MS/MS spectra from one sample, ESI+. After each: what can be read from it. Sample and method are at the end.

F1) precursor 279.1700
# intense [50-100%]
149.023 [C8H5O3+ loss of C7H18N2]
# moderate [10-50%]
121.028 [C7H5O2+ loss of C8H18N2O], 150.026
# faint [0-10%]
87.125, 91.053, 93.034, 95.090, 97.104, 105.071 [C8H9+ loss of C7H14N2O3], 106.072, 107.087, 111.081, 118.843, 119.086, 122.037, 135.118, 139.112, 147.125, 149.130, 151.026, 151.078, 161.131, 167.039, 175.148 [C13H19+ loss of C2H4N2O3], 183.145, 195.179, 205.086 [C12H13O3+ loss of C3H10N2], 206.080 [C11H12NO3+ loss of C4H11N], 207.974, 221.158, 223.102, 245.226, 261.221, 263.236, 273.129, 275.097
Annotation: Best ion formula, uncertain: C15H23N2O3+. Confidence 0.53. Eluted at 6.2 min.

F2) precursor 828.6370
# intense [50-100%]
309.279 [C20H37O2+]
# moderate [10-50%]
310.281, 811.580
# faint [0-10%]
99.041, 109.100 [C8H13+], 115.112 [C7H15O+], 127.081, 134.090, 147.116, 203.176 [C15H23+], 242.094 [C18H12N+], 281.189, 291.199, 291.264, 309.688, 310.949, 311.296 [C20H39O2+], 312.228, 313.197, 321.204 [C19H29O4+], 330.973, 339.217, 347.181, 356.903, 369.247 [C17H37O8+], 392.334, 397.182, 469.893, 469.942, 485.388, 636.214, 703.482, 767.830, 812.586, 825.389, 825.449
Annotation: Best ion formula, uncertain: C43H90NO13+. This ion alone may not settle the call. Confidence 0.52. Eluted at 7.6 min.

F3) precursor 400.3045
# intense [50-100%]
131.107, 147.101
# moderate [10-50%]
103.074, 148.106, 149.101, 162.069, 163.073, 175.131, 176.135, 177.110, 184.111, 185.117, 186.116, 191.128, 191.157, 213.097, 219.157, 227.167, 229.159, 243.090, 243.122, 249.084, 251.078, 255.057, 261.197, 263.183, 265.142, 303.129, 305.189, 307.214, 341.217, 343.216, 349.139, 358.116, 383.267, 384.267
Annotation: Best ion formula, uncertain: C22H42NO5+. Eluted at 3.6 min.

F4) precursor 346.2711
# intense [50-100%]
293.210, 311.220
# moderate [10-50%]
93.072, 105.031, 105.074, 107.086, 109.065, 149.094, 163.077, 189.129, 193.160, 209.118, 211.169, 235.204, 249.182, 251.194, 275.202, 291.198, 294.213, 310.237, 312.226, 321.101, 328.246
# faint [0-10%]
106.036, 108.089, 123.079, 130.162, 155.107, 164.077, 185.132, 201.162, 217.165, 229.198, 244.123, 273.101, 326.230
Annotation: Best ion formula, uncertain: C22H36NO2+. This scan alone may not settle the call. Some main peaks are unassigned, so the spectrum may be mixed. Eluted at 3.8 min.

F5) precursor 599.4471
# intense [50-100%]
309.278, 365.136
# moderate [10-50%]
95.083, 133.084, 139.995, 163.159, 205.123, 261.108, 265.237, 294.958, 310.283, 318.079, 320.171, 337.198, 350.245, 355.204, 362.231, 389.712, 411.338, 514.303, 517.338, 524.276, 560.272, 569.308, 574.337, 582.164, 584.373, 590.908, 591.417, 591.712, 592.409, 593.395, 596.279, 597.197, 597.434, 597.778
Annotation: Ion formula C32H64NaO8+; adduct and structure open. This ion alone may not settle the call. Eluted at 7.5 min.

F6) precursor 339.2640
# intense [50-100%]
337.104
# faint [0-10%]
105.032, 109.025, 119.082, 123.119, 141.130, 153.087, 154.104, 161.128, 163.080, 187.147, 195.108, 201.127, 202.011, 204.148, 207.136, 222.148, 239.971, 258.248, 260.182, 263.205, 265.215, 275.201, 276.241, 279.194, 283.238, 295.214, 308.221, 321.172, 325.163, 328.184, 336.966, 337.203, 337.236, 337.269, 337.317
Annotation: Best ion formula, uncertain: C19H35N2O3+. This ion alone may not settle the call. Some main peaks are unassigned, so the spectrum may be mixed. Eluted at 5.6 min.

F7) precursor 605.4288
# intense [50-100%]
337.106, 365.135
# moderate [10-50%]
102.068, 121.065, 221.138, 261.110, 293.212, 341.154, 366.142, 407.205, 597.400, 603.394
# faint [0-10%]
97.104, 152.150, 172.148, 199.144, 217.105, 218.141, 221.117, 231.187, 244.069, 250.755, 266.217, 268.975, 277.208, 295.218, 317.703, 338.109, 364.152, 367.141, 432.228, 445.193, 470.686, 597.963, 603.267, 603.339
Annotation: Best ion formula, uncertain: C30H62NaO10+. This ion alone may not settle the call. Eluted at 6.0 min.

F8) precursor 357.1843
# intense [50-100%]
163.075 [C10H11O2+ loss of C10H14N2O2]
# moderate [10-50%]
105.033 [C7H5O+], 177.091 [C11H13O2+ loss of C9H12N2O2], 355.292
# faint [0-10%]
91.056, 100.988, 106.034, 107.022 [C5H3N2O+], 109.101, 119.018, 119.050, 120.051, 123.045, 144.095, 178.097, 183.169, 185.020, 190.159 [C13H20N+ loss of C7H5NO4], 194.089, 207.009, 268.189, 277.212, 286.115, 295.222, 301.133, 306.989, 332.201, 332.301, 338.308, 347.674, 355.232, 355.384
Annotation: Best ion formula, uncertain: C20H25N2O4+. Confidence 0.81. Eluted at 6.4 min.

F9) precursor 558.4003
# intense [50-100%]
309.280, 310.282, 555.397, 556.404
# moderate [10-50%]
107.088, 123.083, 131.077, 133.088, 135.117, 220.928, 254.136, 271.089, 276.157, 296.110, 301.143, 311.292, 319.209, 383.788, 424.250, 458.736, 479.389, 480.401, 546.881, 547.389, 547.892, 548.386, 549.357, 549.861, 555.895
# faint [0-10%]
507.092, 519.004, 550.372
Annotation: Best ion formula, uncertain: C30H56NO8+. This ion alone may not settle the call. Eluted at 7.5 min.

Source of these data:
Organism or sample type: Homo sapiens
Mass spectrometer: maXis
Run details: material: skin swab
Study: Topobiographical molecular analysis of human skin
